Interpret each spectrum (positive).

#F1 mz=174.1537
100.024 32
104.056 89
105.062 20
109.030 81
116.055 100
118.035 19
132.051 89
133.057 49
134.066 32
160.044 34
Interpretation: Not annotated. Retention 0.7 min.

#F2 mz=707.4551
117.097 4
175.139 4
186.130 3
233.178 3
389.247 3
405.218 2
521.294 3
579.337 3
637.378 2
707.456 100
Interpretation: Best ion formula, uncertain: C34H68NaO13+. This scan alone may not settle the call. Retention 8.2 min.

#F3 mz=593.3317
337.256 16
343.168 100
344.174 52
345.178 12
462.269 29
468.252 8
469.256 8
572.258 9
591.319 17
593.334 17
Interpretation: Likely formula C33H44N4O6 ([M+H]+, ion C33H45N4O6+). Likely class: Tetrapyrroles and derivatives. Confidence 0.83. Retention 4.6 min.
Ranked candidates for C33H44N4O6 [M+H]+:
0.12 CCC1=C(C)C(=O)NC1CC1=NC(=Cc2[nH]c(CC3NC(=O)C(CC)C3C)c(C)c2CCC(=O)O)C(CCC(=O)O)=C1C (in silico)
0.04 CCC=C(C)C(Cc1[nH]c(C=C2N=C(CC3NC(=O)C(C)=C3CC)C(C)=C2CCC(=O)O)c(CCC(=O)O)c1C)NC=O
0.84 other
Assigned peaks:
337.256: C24H33O+
462.269: C29H36NO4+
469.256: C30H33N2O3+
593.334: C33H45N4O6+ (precursor)

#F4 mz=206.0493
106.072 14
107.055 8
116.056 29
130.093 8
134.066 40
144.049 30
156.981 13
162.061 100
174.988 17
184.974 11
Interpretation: Best ion formula, uncertain: C7H12NO4S+. This scan alone may not settle the call. Retention 0.7 min.

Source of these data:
Mass spectrometer: impact
Method: LC-MS C18 positive ESI, maXis Impact
Run type: pooled QC
Tags: Chagas, fecal, Trypanosoma cruzi
Repository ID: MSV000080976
